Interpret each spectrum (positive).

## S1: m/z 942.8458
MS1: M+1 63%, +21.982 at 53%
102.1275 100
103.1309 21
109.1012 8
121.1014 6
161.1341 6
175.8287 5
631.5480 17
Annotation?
Ion formula probably C60H112NO6+. This scan alone may not settle the call. RT = 20.6 min Collision energy 30.
Peak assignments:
- 109.1012 C8H13+
- 121.1014 C9H13+

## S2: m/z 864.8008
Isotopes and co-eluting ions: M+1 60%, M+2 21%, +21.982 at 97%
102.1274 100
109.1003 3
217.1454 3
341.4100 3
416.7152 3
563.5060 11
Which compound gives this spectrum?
Ion formula probably C54H106NO6+. RT = 20.6 min Collision energy 30.

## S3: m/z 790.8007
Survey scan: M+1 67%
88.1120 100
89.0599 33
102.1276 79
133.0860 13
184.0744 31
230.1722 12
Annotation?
Fragments with one fitting formula: 133.0860 C6H13O3+, 102.1276 C6H16N+, 89.0599 C4H9O2+, 88.1120 C5H14N+. No formula scored well. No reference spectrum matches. RT = 20.6 min Collision energy 30.

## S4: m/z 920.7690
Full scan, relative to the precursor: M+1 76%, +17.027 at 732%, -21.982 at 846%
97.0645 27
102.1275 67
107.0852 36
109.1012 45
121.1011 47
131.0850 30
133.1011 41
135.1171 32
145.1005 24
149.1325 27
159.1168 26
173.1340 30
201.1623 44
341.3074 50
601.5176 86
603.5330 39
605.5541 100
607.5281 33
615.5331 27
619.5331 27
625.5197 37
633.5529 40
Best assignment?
Ion formula probably C59H102NO6+. Likely class: Glycerolipids. RT = 20.6 min Collision energy 30.
Peak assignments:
- 97.0645 C6H9O+
- 107.0852 C8H11+
- 109.1012 C8H13+
- 121.1011 C9H13+
- 131.0850 C10H11+
- 133.1011 C10H13+
- 135.1171 C10H15+
- 145.1005 C11H13+
- 149.1325 C11H17+
- 159.1168 C12H15+
- 201.1623 C15H21+
- 341.3074 C24H39N+•
- 601.5176 C39H69O4+
- 603.5330 C39H71O4+
- 607.5281 C38H71O5+
- 615.5331 C40H71O4+

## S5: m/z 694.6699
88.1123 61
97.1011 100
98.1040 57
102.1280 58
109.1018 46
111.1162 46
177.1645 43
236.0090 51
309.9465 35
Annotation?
Ion formula probably C44H88NO4+. This scan alone may not settle the call. RT = 20.6 min Collision energy 30.
Peak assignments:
- 97.1011 C7H13+
- 109.1018 C8H13+
- 111.1162 C8H15+

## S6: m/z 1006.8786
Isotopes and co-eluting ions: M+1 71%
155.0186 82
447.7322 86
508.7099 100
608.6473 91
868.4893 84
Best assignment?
Ion formula probably C65H116NO6+. Much of the strong signal is not assigned to this ion. RT = 20.6 min Collision energy 30.

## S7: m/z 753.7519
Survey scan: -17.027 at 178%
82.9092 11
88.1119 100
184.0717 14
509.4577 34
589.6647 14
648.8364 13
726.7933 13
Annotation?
Ion formula probably C48H98NO4+. The selected precursor is its M+1 isotope peak. RT = 20.6 min Collision energy 30.

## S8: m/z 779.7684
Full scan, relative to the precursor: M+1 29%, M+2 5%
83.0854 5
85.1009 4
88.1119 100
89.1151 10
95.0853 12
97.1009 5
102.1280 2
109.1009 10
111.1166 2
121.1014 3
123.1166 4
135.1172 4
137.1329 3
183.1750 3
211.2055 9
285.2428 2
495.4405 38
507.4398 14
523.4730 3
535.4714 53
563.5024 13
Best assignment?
Ion formula probably C50H100NO4+. The selected precursor is its M+1 isotope peak. RT = 20.6 min Collision energy 30.

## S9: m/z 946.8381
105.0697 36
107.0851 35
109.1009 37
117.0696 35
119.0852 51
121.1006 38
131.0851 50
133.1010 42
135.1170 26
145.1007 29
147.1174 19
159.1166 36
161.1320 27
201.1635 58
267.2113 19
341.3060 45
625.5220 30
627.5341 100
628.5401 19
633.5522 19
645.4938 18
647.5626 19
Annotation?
Fragments with one fitting formula: 161.1320 C12H17+, 159.1166 C12H15+, 145.1007 C11H13+, 135.1170 C10H15+, 133.1010 C10H13+, 131.0851 C10H11+, 121.1006 C9H13+, 119.0852 C9H11+, 117.0696 C9H9+, 109.1009 C8H13+, 107.0851 C8H11+, 105.0697 C8H9+. No formula scored well. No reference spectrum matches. The spectrum may be mixed. RT = 20.6 min Collision energy 30.

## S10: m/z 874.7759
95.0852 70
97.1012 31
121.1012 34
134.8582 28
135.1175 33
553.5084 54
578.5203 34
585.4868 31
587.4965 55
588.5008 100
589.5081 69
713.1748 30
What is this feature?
Ion formula probably C55H102NO6+. The selected precursor is its M+2 isotope peak. RT = 20.6 min Collision energy 30.

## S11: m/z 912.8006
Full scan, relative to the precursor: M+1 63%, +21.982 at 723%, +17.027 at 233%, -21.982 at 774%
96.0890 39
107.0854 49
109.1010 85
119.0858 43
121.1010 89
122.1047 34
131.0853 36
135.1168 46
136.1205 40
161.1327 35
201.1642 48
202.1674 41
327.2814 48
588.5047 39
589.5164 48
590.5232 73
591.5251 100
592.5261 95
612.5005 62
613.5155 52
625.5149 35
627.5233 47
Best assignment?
The ion is C58H106NO6+. RT = 20.6 min Collision energy 30.

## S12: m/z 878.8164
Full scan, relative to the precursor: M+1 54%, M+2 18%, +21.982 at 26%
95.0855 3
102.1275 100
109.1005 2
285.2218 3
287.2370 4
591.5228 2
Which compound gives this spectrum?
Ion formula probably C55H108NO6+. RT = 20.6 min Collision energy 30.

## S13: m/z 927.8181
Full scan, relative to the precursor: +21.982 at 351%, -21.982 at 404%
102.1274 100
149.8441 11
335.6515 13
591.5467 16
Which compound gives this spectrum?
Ion formula probably C59H108NO6+. The selected precursor is its M+1 isotope peak. RT = 20.6 min Collision energy 30.

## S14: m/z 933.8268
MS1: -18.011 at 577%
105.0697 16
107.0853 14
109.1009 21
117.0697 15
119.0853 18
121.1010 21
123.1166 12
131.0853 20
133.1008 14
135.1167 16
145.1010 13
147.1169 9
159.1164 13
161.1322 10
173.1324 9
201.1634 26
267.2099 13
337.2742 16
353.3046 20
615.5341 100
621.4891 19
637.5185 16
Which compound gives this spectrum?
Fragments with one fitting formula: 173.1324 C13H17+, 161.1322 C12H17+, 159.1164 C12H15+, 147.1169 C11H15+, 145.1010 C11H13+, 135.1167 C10H15+, 133.1008 C10H13+, 131.0853 C10H11+, 123.1166 C9H15+, 121.1010 C9H13+, 119.0853 C9H11+, 117.0697 C9H9+, 109.1009 C8H13+, 107.0853 C8H11+, 105.0697 C8H9+. No formula scored well. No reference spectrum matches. RT = 20.6 min Collision energy 30.

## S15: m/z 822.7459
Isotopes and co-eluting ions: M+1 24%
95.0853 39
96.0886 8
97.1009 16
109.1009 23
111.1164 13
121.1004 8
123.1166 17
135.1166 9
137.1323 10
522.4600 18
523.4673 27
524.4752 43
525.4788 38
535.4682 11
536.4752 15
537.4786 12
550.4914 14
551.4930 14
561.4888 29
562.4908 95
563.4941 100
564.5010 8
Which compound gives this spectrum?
Ion formula probably C51H98NO6+. The selected precursor is its M+2 isotope peak. RT = 20.6 min Collision energy 30.

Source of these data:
Organism: Caenorhabditis elegans
Acquired on: Thermo Orbitrap ID-X Tribrid
Medium: NGM plates with OP50, 51 mM NaCl
Genotype: wild type
Time: day 1 adult
Material: whole worms (day 1 adults)
Method: positive mode lipidomics, C18
Sample: sample source: C.Elegans tissue
Dataset: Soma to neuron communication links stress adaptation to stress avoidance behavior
